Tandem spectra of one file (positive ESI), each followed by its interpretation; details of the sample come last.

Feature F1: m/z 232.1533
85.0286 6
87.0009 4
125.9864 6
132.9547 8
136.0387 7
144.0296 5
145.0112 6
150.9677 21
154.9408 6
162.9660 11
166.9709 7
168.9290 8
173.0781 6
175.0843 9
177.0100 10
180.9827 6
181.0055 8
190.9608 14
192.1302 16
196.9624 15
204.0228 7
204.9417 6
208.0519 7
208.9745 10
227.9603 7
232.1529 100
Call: The ion is C11H22NO4+. This scan alone may not settle the call. Retention 80 s.

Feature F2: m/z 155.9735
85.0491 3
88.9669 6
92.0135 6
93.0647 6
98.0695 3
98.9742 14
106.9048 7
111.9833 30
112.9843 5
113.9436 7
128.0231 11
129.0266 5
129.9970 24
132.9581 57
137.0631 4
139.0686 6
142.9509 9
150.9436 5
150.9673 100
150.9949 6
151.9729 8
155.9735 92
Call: Reads as inorganic or metal-containing ion. Retention 82 s.

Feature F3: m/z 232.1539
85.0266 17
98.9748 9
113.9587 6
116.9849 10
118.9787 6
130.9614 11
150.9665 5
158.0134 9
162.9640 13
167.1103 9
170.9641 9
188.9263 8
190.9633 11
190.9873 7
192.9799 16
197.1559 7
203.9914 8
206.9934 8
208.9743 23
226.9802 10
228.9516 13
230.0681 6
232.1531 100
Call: Tentative composition C11H22NO4+. This scan alone may not settle the call. Much of the strong signal is not assigned to this ion. Retention 83 s.

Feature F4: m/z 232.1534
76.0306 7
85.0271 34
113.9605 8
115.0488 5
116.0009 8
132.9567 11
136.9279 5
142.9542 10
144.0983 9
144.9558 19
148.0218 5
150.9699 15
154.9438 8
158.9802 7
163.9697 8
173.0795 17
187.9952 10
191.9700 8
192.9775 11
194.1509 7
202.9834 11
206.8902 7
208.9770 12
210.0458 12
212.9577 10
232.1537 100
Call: Tentative composition C11H22NO4+. Retention 85 s.

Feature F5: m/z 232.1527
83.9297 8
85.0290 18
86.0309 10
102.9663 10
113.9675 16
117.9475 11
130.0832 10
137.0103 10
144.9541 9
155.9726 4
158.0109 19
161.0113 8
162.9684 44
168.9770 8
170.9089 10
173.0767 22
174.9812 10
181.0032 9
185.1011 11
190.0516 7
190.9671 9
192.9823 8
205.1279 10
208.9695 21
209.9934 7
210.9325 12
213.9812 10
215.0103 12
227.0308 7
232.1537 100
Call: The ion is C11H22NO4+. This scan alone may not settle the call. Much of the strong signal is not assigned to this ion. Retention 86 s.

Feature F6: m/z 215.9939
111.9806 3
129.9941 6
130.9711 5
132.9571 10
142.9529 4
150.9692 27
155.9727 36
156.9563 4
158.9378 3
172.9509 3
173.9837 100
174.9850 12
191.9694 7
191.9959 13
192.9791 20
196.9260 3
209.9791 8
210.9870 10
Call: Reads as inorganic or metal-containing ion. This scan alone may not settle the call. Retention 87 s.

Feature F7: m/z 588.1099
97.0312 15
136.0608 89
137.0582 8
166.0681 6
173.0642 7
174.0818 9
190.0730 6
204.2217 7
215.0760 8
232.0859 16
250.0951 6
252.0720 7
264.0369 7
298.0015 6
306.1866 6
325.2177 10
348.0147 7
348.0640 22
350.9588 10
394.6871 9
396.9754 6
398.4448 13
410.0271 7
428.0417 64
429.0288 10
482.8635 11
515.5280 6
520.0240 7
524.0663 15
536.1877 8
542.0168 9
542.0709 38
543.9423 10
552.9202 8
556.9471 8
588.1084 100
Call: Likely formula C17H27N5O14P2 ([M+H]+, ion C17H28N5O14P2+). Retention 88 s.

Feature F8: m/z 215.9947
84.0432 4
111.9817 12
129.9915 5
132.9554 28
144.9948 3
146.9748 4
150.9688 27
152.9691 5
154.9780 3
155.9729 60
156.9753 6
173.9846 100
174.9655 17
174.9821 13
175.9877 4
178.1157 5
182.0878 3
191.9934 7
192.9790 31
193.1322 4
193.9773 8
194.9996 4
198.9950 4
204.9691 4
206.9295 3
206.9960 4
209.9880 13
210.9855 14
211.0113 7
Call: Reads as inorganic or metal-containing ion. Retention 88 s.

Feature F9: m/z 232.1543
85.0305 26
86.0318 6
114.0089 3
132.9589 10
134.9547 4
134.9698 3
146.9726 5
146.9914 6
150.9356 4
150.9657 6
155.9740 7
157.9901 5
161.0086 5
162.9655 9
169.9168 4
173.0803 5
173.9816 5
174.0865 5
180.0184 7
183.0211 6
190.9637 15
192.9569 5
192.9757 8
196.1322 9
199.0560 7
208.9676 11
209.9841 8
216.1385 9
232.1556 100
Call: Neutral losses: 2 H2O to 196.1322, C3H9N to 173.0803. No confident formula. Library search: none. Retention 89 s.

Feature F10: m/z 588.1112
97.0294 4
136.0600 100 C4H10NO4+
137.0620 8
138.1799 5
190.9606 5
199.0694 4
233.0926 5
264.0749 4
307.9632 4
311.7024 5
318.0500 6
318.9320 6
344.0069 6
348.0734 14
360.8331 4
374.0824 4
419.9297 4
427.9697 4
428.0358 40
429.0303 6
429.9913 5 C11H14NO13P2+
478.0876 5
479.9410 5
481.9708 5
496.0183 5
499.3593 5
500.8586 6
524.0584 17
525.0456 6
529.9663 6
532.4811 5
539.9575 4
542.0679 20 C15H22N5O13P2+ (C2H6O lost)
571.7328 4
582.0052 4
588.1077 66 C17H28N5O14P2+ (precursor)
Call: Tentatively CCOC1OC(COP(=O)(O)OP(=O)(O)OCC2OC(n3cnc4c(N)ncnc43)C(O)C2O)C(O)C1O or a related isomer (C17H27N5O14P2, [M+H]+). Class: Purine nucleotides. Retention 89 s.
Structure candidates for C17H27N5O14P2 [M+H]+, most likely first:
- CCOC1OC(COP(=O)(O)OP(=O)(O)OCC2OC(n3cnc4c(N)ncnc43)C(O)C2O)C(O)C1O 70%
- something else 30%

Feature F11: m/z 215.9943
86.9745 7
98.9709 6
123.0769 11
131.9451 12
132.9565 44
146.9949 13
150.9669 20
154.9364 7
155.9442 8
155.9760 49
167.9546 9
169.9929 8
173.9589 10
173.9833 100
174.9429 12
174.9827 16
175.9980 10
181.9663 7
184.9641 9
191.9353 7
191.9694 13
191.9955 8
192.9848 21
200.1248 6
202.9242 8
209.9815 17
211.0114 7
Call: Reads as inorganic or metal-containing ion. Retention 90 s.

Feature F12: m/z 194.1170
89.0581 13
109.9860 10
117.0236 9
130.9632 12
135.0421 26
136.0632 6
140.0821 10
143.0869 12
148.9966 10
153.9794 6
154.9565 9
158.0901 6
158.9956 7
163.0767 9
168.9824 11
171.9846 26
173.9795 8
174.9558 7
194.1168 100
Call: Tentative composition C11H16NO2+. Retention 95 s.

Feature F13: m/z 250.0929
84.0839 7
85.0629 6
86.0975 6
100.0401 6
116.0722 6
118.0414 4
119.0337 6 C5H3N4+
125.0659 6
136.0610 100 C5H6N5+
152.0532 7
155.1111 7
162.0598 11
165.0050 6
178.0748 4
188.0551 12 C8H6N5O+ (C2H6O2 lost)
189.0107 5
195.1447 5
198.1360 4
202.1046 4
203.0545 7 C9H7N4O2+ (CH5NO lost)
206.9689 5
223.0807 4 C9H11N4O3+ (HCN lost)
225.0352 7
228.1089 8
232.0882 6
232.1277 5
234.0811 5
234.1228 6
236.0788 7
250.0924 84 C10H12N5O3+ (precursor)
Call: Tentative composition C10H12N5O3+. Retention 100 s.

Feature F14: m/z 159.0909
81.0357 2
97.9296 2
98.9820 4
101.0589 3
113.9627 2
115.0370 2
115.0527 4 C9H7+ (CH4N2 lost)
115.9731 2
116.9864 3
117.0557 7
130.0635 3 C9H8N+ (CH3N lost)
131.9680 3
132.0441 2
132.0796 37 C9H10N+ (HCN lost)
133.0865 3
134.9928 2
141.9600 2
142.0635 12 C10H8N+ (NH3 lost)
150.9667 2
159.0908 100 C10H11N2+ (precursor)
Call: Likely formula C10H10N2 ([M+H]+, ion C10H11N2+). This scan alone may not settle the call. Retention 103 s.
Structure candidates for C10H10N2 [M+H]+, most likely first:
- 1,2,3,4-tetrahydropyrrolo[2,3-b]indole, c1ccc2c3c([nH]c2c1)NCC3 26%
- 4-(1H-pyridin-4-ylidene)-1H-pyridine, C1=CC(=C2C=CNC=C2)C=CN1 6%
- 3-(aziridin-2-yl)-1H-indole, c1ccc2c(C3CN3)c[nH]c2c1 4%
- 1,2,3,4-tetrahydropyrrolo[3,4-b]indole, c1ccc2c3c([nH]c2c1)CNC3 4%
- 2-(1H-indol-3-yl)ethanimine, N=CCc1c[nH]c2ccccc12 3%
- something else 57%

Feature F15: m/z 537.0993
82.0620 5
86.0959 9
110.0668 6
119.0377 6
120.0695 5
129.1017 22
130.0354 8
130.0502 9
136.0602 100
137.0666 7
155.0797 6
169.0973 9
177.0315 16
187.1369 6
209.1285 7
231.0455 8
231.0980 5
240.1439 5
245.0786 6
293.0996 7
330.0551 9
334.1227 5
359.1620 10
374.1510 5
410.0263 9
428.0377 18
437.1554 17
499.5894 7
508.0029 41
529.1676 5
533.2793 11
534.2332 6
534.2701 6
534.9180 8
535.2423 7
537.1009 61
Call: Low-mass fragments fit 129.1017 C6H13N2O+, 86.0959 C5H12N+. No confident formula. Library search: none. Retention 106 s.

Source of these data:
Source: Mus musculus
MS platform: Bruker impact HD (Q-TOF)
Time: embryonic day 15.5
Title: Maternal and fetal metabolites during MIA (mosue) E15.5
